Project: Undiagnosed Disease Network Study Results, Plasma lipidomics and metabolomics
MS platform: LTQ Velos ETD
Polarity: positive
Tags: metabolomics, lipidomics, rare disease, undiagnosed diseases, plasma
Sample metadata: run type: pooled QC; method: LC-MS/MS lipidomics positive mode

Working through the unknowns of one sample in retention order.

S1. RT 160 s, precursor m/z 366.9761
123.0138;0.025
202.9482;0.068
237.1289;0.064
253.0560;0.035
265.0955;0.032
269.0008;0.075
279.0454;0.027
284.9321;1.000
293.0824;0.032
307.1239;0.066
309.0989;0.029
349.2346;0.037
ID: Reads as salt cluster ion (C6H12O10PNa4+). This scan alone may not settle the call.

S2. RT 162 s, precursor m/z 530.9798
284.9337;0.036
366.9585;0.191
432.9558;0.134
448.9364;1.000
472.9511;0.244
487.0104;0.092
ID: Likely inorganic or metal-containing ion.

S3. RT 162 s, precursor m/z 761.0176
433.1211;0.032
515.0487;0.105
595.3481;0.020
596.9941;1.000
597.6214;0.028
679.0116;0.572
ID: Reads as salt cluster ion (C18H27O18Na10+). This scan alone may not settle the call.
